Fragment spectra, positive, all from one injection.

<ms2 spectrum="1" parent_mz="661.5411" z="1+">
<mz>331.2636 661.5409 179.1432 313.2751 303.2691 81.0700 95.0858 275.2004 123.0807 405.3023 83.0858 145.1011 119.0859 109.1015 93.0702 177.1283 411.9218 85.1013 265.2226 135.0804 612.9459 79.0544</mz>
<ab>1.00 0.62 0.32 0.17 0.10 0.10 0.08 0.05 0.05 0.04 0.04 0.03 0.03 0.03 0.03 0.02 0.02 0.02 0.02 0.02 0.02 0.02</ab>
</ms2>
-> Formula candidates: C41H73O6+ (85% of fragment height). The first would be C41H72O6 as [M+H]+. Under C41H73O6+: assigned ions: 331.2636 C22H35O2+, 313.2751 C19H37O3+, 303.2691 C21H35O+, 275.2004 C18H27O2+, 179.1432 C12H19O+, 123.0807 C8H11O+, 95.0858 C7H11+, 81.0700 C6H9+. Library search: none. Retention 418 s.

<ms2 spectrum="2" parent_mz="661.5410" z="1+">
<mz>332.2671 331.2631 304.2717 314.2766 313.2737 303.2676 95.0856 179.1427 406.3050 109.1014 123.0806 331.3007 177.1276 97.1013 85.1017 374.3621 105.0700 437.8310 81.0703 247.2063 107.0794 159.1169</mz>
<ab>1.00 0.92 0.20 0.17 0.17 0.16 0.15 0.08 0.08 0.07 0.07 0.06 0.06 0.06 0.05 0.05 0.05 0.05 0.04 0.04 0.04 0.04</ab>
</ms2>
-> Best ion formula, uncertain: C41H73O6+. Retention 419 s.
Assigned peaks: 331.3007 = C23H39O+ | 331.2631 = C22H35O2+ | 313.2737 = C19H37O3+ | 303.2676 = C21H35O+ | 179.1427 = C12H19O+ | 177.1276 = C12H17O+ | 123.0806 = C8H11O+ | 109.1014 = C8H13+ | 105.0700 = C8H9+ | 97.1013 = C7H13+ | 95.0856 = C7H11+ | 85.1017 = C6H13+ | 81.0703 = C6H9+

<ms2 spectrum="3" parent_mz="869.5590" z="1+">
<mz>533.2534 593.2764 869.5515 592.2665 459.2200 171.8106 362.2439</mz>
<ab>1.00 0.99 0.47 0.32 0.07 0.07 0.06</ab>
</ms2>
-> Best ion formula, uncertain: C55H73N4O5+. Retention 421 s.
Assigned peaks: 869.5515 = C55H73N4O5+ (precursor) | 593.2764 = C35H37N4O5+ | 592.2665 = C35H36N4O5+• | 533.2534 = C33H33N4O3+ | 362.2439 = C20H32N3O3+
Candidates for C55H72N4O5 [M+H]+, with the chance of each: C=Cc1c(C)c2cc3nc(c4c5[nH]c(cc6nc(cc1[nH]2)C(C)=C6CC)c(C)c5C(=O)C4C(=O)OC)C(CCC(=O)OCC=C(C)CCC=C(C)CCCC(C)CCCC(C)C)C3C (in silico), p=13% | not listed, p=87%

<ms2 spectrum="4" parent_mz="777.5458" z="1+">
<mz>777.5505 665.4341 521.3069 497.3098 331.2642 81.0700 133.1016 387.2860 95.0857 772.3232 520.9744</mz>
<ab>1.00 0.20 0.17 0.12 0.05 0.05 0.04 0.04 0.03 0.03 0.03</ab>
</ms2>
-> Fragments with one fitting formula: 133.1016 C10H13+, 95.0857 C7H11+, 81.0700 C6H9+. No confident formula. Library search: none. Retention 425 s.

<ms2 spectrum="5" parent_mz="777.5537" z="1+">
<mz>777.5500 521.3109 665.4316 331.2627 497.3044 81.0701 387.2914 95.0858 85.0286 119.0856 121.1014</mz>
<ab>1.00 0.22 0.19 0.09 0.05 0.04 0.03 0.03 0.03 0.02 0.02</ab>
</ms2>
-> Fragments with one fitting formula: 121.1014 C9H13+, 119.0856 C9H11+, 95.0858 C7H11+, 85.0286 C4H5O2+, 81.0701 C6H9+. No confident formula. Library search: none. Retention 426 s.

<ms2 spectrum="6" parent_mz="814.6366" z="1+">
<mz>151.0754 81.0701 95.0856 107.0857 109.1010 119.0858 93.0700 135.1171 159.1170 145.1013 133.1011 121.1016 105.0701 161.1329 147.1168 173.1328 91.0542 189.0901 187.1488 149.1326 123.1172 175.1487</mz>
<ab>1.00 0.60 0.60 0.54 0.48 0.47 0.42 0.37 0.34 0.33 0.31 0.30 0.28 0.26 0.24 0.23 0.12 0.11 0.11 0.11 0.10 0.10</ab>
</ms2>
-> Fragments with one fitting formula: 173.1328 C13H17+, 161.1329 C12H17+, 159.1170 C12H15+, 149.1326 C11H17+, 147.1168 C11H15+, 145.1013 C11H13+, 135.1171 C10H15+, 133.1011 C10H13+, 123.1172 C9H15+, 121.1016 C9H13+, 119.0858 C9H11+, 109.1010 C8H13+, 107.0857 C8H11+, 105.0701 C8H9+, 95.0856 C7H11+, 93.0700 C7H9+, 91.0542 C7H7+, 81.0701 C6H9+. No confident formula. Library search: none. Retention 433 s.

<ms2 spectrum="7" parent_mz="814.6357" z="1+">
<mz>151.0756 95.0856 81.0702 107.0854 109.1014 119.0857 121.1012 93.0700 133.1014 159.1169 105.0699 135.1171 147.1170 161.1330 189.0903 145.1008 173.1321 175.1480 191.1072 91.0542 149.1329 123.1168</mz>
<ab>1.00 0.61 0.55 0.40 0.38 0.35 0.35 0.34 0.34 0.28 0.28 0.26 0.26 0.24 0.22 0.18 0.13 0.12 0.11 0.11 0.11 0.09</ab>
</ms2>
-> Fragments with one fitting formula: 173.1321 C13H17+, 161.1330 C12H17+, 159.1169 C12H15+, 149.1329 C11H17+, 147.1170 C11H15+, 145.1008 C11H13+, 135.1171 C10H15+, 133.1014 C10H13+, 123.1168 C9H15+, 121.1012 C9H13+, 119.0857 C9H11+, 109.1014 C8H13+, 107.0854 C8H11+, 105.0699 C8H9+, 95.0856 C7H11+, 93.0700 C7H9+, 91.0542 C7H7+, 81.0702 C6H9+. No confident formula. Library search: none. Retention 443 s.

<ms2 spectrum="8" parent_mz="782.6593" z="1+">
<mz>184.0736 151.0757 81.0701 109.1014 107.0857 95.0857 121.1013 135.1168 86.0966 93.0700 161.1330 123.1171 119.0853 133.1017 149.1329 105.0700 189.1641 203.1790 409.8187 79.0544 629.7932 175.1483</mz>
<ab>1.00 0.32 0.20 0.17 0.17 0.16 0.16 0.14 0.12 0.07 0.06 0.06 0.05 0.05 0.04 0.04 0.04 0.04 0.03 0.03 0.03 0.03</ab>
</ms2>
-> Fragments with one fitting formula: 161.1330 C12H17+, 151.0757 C9H11O2+, 135.1168 C10H15+, 123.1171 C9H15+, 121.1013 C9H13+, 109.1014 C8H13+, 107.0857 C8H11+, 95.0857 C7H11+, 93.0700 C7H9+, 86.0966 C5H12N+, 81.0701 C6H9+. No confident formula. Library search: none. Retention 446 s.

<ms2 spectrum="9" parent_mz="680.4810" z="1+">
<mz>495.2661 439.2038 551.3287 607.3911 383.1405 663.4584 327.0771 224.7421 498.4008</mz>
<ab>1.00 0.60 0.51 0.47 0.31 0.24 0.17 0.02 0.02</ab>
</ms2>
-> Likely Tris(2,4-di-tert-butylphenyl)phosphate, CC(C)(C)c1ccc(OP(=O)(Oc2ccc(C(C)(C)C)cc2C(C)(C)C)Oc2ccc(C(C)(C)C)cc2C(C)(C)C)c(C(C)(C)C)c1 (C42H63O4P, [M+NH4]+). Retention 452 s.
Assigned peaks: 607.3911 = C38H56O4P+ (C4H11N lost) | 551.3287 = C34H48O4P+ (C8H19N lost) | 495.2661 = C30H40O4P+ (C12H27N lost) | 439.2038 = C26H32O4P+ | 383.1405 = C22H24O4P+ | 327.0771 = C18H16O4P+
Candidates for C42H63O4P [M+NH4]+, with the chance of each: Tris(2,4-di-tert-butylphenyl)phosphate, CC(C)(C)c1ccc(OP(=O)(Oc2ccc(C(C)(C)C)cc2C(C)(C)C)Oc2ccc(C(C)(C)C)cc2C(C)(C)C)c(C(C)(C)C)c1, p=84% | not listed, p=16%

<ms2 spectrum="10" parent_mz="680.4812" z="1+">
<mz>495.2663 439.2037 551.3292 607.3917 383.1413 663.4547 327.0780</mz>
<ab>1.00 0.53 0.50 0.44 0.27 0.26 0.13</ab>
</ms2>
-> Likely Tris(2,4-di-tert-butylphenyl)phosphate, CC(C)(C)c1ccc(OP(=O)(Oc2ccc(C(C)(C)C)cc2C(C)(C)C)Oc2ccc(C(C)(C)C)cc2C(C)(C)C)c(C(C)(C)C)c1 (C42H63O4P, [M+NH4]+). Retention 457 s.
Assigned peaks: 663.4547 = C42H64O4P+ (NH3 lost) | 607.3917 = C38H56O4P+ (C4H11N lost) | 551.3292 = C34H48O4P+ (C8H19N lost) | 495.2663 = C30H40O4P+ (C12H27N lost) | 439.2037 = C26H32O4P+ | 383.1413 = C22H24O4P+ | 327.0780 = C18H16O4P+
Candidates for C42H63O4P [M+NH4]+, with the chance of each: Tris(2,4-di-tert-butylphenyl)phosphate, CC(C)(C)c1ccc(OP(=O)(Oc2ccc(C(C)(C)C)cc2C(C)(C)C)Oc2ccc(C(C)(C)C)cc2C(C)(C)C)c(C(C)(C)C)c1, p=84% | not listed, p=16%

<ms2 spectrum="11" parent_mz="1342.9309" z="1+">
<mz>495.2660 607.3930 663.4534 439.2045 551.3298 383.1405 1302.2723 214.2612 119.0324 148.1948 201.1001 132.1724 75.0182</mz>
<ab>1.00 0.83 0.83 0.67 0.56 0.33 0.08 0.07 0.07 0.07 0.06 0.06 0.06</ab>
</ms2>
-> Best ion formula, uncertain: C84H130NO8P2+. This ion alone may not settle the call. Some main peaks are unassigned, so the spectrum may be mixed. Retention 458 s.

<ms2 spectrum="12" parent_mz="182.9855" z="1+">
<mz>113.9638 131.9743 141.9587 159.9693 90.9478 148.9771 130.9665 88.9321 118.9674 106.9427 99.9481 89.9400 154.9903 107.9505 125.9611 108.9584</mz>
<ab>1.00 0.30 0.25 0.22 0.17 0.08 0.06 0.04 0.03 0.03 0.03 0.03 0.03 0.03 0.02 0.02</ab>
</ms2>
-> Reads as inorganic or metal-containing ion. Retention 465 s.

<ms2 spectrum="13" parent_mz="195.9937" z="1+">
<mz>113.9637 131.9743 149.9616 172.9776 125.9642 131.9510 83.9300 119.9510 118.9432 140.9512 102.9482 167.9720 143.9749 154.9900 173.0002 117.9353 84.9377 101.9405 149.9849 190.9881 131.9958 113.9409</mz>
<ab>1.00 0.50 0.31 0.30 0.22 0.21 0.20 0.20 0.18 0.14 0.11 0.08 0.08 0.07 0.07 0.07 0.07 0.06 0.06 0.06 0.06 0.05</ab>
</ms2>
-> Reads as inorganic or metal-containing ion. Retention 470 s.

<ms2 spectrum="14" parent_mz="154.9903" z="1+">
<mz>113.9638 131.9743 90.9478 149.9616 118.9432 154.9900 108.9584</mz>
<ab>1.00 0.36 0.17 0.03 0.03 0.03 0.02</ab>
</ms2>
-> Reads as inorganic or metal-containing ion. Retention 471 s.

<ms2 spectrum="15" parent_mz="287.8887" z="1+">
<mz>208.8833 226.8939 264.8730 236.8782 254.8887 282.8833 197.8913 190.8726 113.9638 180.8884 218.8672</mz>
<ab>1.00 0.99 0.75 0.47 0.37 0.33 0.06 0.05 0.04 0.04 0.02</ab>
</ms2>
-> Reads as inorganic or metal-containing ion. Retention 471 s.

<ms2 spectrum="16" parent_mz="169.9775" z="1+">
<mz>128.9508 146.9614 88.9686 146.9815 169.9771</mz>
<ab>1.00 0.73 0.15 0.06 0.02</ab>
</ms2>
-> Reads as inorganic or metal-containing ion. Retention 471 s.

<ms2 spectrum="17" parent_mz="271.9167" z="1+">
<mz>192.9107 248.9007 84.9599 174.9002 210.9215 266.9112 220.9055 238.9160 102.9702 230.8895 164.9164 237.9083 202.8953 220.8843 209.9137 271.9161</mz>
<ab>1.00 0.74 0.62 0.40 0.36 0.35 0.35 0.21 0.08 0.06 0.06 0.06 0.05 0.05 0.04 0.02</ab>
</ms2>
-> Reads as inorganic or metal-containing ion. Retention 472 s.

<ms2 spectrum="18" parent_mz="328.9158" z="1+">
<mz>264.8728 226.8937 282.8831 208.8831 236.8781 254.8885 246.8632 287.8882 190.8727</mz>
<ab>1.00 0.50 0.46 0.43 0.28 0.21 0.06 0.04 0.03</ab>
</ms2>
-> Reads as inorganic or metal-containing ion. Retention 472 s.

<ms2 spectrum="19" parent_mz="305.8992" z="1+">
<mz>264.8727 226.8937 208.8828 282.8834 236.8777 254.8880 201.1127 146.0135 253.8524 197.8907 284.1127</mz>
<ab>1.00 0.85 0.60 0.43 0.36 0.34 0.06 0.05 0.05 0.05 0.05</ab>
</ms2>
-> Reads as inorganic or metal-containing ion. Retention 472 s.

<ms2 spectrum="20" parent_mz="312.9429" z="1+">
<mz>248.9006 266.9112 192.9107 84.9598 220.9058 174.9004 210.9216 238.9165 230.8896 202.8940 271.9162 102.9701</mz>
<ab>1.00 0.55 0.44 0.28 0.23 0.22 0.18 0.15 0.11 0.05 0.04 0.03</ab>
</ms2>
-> Reads as inorganic or metal-containing ion. Retention 472 s.

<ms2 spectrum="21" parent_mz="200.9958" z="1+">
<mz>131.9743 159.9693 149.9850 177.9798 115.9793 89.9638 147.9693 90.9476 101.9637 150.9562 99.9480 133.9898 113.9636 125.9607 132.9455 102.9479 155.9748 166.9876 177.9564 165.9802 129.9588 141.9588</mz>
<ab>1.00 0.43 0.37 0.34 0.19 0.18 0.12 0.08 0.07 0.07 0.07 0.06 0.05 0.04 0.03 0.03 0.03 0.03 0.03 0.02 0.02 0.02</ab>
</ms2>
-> Reads as inorganic or metal-containing ion. Retention 473 s.

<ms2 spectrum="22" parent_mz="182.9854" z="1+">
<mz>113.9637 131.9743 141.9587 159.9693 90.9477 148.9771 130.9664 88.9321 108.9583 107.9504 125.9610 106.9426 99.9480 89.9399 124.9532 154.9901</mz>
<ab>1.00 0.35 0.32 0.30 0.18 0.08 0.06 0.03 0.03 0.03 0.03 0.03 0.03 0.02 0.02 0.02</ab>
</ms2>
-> Reads as inorganic or metal-containing ion. Retention 475 s.

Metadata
Sample origin: Cucumis melo
Acquired on: Q Exactive
Sample metadata: material: leaf 4; treatment: Pseudomonas 1606
Study: bacterized plants
Keywords: Bacterized plants
